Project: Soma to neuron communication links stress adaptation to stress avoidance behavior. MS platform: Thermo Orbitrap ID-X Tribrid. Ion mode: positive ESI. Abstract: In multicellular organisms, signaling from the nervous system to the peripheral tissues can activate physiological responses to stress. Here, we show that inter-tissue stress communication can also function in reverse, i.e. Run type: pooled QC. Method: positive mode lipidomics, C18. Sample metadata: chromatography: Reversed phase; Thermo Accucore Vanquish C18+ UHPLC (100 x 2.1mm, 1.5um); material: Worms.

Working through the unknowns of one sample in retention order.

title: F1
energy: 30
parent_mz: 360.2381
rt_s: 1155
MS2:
190.681:209
139.801:177
128.071:201 [C6H10NO2+]
94.201:183
88.112:1000 [C5H14N+]
64.449:179
64.355:189
ID: Ion formula probably C18H34NO6+. This ion alone may not settle the call. The spectrum may be mixed.

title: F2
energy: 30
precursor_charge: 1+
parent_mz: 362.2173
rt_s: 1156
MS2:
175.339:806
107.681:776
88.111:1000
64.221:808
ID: Ion formula probably C17H32NO7+. This scan alone may not settle the call. Much of the strong signal is not assigned to this ion.

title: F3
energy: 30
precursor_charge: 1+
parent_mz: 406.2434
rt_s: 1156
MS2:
324.782:239
269.211:219 [C16H29O3+ (loss of C3H7NO5)]
102.127:239
88.112:1000
ID: Ion formula probably C19H36NO8+. This scan alone may not settle the call.

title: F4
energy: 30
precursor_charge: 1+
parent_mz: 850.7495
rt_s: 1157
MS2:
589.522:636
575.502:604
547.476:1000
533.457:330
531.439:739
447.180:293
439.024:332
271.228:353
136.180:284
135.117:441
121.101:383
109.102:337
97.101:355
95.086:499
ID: Ion formula probably C52H100NO7+. This scan alone may not settle the call.

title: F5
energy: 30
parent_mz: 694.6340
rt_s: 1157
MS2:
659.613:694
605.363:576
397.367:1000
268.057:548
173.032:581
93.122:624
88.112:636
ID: Ion formula probably C43H84NO5+. This scan alone may not settle the call. Much of the strong signal is not assigned to this ion.

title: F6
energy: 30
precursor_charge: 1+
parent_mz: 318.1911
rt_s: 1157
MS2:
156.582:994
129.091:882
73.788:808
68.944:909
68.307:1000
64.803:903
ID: Ion formula probably C15H28NO6+. This scan alone may not settle the call. Much of the strong signal is not assigned to this ion.

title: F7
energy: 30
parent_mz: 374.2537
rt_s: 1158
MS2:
359.966:346
272.077:270
182.971:248
102.128:290 [C6H16N+]
88.112:1000 [C5H14N+]
74.096:375 [C4H12N+]
ID: Ion formula probably C19H36NO6+. The spectrum may be mixed.

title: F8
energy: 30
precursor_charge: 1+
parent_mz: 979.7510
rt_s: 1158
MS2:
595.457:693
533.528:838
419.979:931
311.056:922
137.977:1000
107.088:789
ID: Ion formula probably C63H99N2O6+. This ion alone may not settle the call. Much of the strong signal is not assigned to this ion.

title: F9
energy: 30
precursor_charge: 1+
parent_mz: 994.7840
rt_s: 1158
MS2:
587.503:1000 [C38H67O4+]
549.230:213
445.875:206
306.709:201
282.283:195
ID: Ion formula probably C58H109NO9P+. This scan alone may not settle the call.

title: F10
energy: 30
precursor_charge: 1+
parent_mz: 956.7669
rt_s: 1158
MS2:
735.833:55
581.022:58
550.490:66
549.588:82
549.488:1000 [C35H65O4+]
442.338:54
310.310:266 [C20H40NO+]
248.249:58
125.131:61
ID: Tentatively CCCCCCCCC=CCCCCCCCC(=O)OCC(COP(=O)(O)OCCNC(=O)CCCCCCCCCCCCCCCCC)OC(=O)CCCCCCCCCCCCC or a related isomer (C55H106NO9P, [M+H]+).

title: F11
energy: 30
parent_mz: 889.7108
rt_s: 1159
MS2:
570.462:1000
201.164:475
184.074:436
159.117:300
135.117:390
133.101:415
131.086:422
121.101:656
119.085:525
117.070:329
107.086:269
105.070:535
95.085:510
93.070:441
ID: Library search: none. Formula: undetermined. Fragments with one fitting formula: 135.117 C10H15+, 133.101 C10H13+, 121.101 C9H13+, 119.085 C9H11+, 117.070 C9H9+, 107.086 C8H11+, 105.070 C8H9+, 95.085 C7H11+, 93.070 C7H9+.

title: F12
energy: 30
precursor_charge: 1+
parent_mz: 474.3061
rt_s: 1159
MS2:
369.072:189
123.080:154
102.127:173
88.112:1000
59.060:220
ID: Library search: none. Formula: undetermined. Fragments with one fitting formula: 123.080 C8H11O+, 102.127 C6H16N+, 88.112 C5H14N+, 59.060 C2H7N2+. The spectrum may be mixed.

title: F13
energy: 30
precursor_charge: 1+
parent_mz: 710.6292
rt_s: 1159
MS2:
592.536:71
591.535:750 [C38H71O4+ (loss of C5H13NO2)]
424.350:75
423.347:1000
411.347:962 [C25H47O4+]
265.253:134 [C18H33O+]
123.117:64 [C9H15+]
111.117:61 [C8H15+]
109.101:109 [C8H13+]
97.101:123 [C7H13+]
95.086:162 [C7H11+]
85.065:196 [C5H9O+]
83.085:88 [C6H11+]
81.070:105 [C6H9+]
ID: Composition C43H84NO6+; not identified further.

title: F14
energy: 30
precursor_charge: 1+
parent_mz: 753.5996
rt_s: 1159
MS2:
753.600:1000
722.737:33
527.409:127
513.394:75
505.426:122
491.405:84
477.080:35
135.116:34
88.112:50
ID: Ion formula probably C46H82NaO6+.

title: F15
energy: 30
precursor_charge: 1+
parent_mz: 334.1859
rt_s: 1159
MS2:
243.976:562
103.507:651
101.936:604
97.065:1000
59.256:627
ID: Composition C15H28NO7+; not identified further. This scan alone may not settle the call. Much of the strong signal is not assigned to this ion.

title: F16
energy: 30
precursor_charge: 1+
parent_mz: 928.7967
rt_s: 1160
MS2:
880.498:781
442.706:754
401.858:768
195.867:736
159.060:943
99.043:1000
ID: Composition C58H106NO7+; not identified further. This scan alone may not settle the call. Much of the strong signal is not assigned to this ion.

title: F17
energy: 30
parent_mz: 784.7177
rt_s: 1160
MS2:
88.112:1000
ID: Ion formula probably C51H94NO4+. This scan alone may not settle the call.

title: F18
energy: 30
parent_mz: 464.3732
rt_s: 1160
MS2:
342.471:114
257.413:117
125.816:107
102.127:229 [C6H16N+]
88.112:509 [C5H14N+]
74.096:1000 [C4H12N+]
ID: Composition C28H50NO4+; not identified further. The spectrum may be mixed.

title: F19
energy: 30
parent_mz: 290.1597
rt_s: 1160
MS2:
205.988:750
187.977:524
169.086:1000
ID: Ion formula probably C13H24NO6+.

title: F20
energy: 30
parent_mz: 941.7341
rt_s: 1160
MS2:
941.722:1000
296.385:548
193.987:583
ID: Ion formula probably C60H97N2O6+. This ion alone may not settle the call. Much of the strong signal is not assigned to this ion.

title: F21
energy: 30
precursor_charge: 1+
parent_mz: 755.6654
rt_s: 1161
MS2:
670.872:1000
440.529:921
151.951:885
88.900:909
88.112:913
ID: Ion formula probably C48H87N2O4+. This ion alone may not settle the call.

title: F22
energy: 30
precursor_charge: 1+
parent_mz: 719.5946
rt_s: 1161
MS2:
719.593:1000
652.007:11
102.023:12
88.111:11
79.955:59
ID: Ion formula probably C46H80NaO4+. This ion alone may not settle the call.

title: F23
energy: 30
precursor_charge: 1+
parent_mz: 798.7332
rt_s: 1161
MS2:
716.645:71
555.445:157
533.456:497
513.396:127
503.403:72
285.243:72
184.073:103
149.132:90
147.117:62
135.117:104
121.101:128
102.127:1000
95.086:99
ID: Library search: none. Formula: undetermined. Fragments with one fitting formula: 149.132 C11H17+, 147.117 C11H15+, 135.117 C10H15+, 121.101 C9H13+, 102.127 C6H16N+.

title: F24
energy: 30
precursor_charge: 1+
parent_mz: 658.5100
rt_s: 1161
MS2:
250.253:1000 [C17H32N+]
177.113:54
133.086:133 [C6H13O3+]
89.059:126 [C4H9O2+]
ID: Composition C33H72NO11+; not identified further. This scan alone may not settle the call.

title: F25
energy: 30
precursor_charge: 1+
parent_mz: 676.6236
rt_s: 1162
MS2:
658.649:98
646.650:40
268.263:162 [C17H34NO+]
250.253:1000 [C17H32N+]
238.253:259 [C16H32N+]
ID: Tentatively the lipid Cer 43:3;O3 (C43H81NO4, [M+H]+). The spectrum may be mixed.

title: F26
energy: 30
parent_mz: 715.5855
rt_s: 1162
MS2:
715.587:1000 [precursor]
304.236:365
303.231:590 [C20H31O2+]
161.133:356 [C12H17+]
147.117:371 [C11H15+]
133.102:442 [C10H13+]
121.101:487 [C9H13+]
119.085:338 [C9H11+]
111.116:530 [C8H15+]
97.101:861 [C7H13+]
95.085:460 [C7H11+]
93.070:339 [C7H9+]
83.085:654 [C6H11+]
81.070:427 [C6H9+]
ID: Ion formula probably C43H80NaO6+. The spectrum may be mixed.

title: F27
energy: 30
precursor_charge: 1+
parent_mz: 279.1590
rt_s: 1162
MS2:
163.074:57
149.023:1000 [C8H5O3+ (loss of C8H18O)]
138.120:52
57.897:52
57.070:61 [C4H9+]
ID: C16H23O4+; most likely C16H22O4 as [M+H]+. No structure assigned.
Possible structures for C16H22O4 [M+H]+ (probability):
  Dibutyl phthalate, CCCCOC(=O)c1ccccc1C(=O)OCCCC (0.26)
  Diisobutyl phthalate, CC(C)COC(=O)c1ccccc1C(=O)OCC(C)C (0.18)
  MEHP, CCCCC(CC)COC(=O)c1ccccc1C(=O)O (0.04)
  Octyl hydrogen phthalate, CCCCCCCCOC(=O)c1ccccc1C(=O)O (0.04)
  not listed (0.48)

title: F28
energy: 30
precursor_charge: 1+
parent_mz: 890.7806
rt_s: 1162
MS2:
589.520:93
588.507:127
587.503:1000 [C38H67O4+]
575.502:429 [C37H67O4+]
573.485:79
325.273:77 [C20H37O3+]
263.237:74 [C18H31O+]
135.117:102 [C10H15+]
133.101:67 [C10H13+]
123.117:114 [C9H15+]
121.101:123 [C9H13+]
109.101:129 [C8H13+]
97.101:76 [C7H13+]
95.085:201 [C7H11+]
ID: Ion formula probably C55H104NO7+.

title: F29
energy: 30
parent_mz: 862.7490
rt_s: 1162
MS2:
603.507:308
577.483:351 [C36H65O5+]
549.488:1000 [C35H65O4+]
543.441:359
201.165:362
161.133:312 [C12H17+]
145.102:299 [C11H13+]
133.101:338 [C10H13+]
131.086:362 [C10H11+]
121.101:396 [C9H13+]
119.086:421 [C9H11+]
109.101:381 [C8H13+]
95.085:691 [C7H11+]
91.054:398 [C7H7+]
ID: Ion formula probably C53H100NO7+. This scan alone may not settle the call. The spectrum may be mixed.
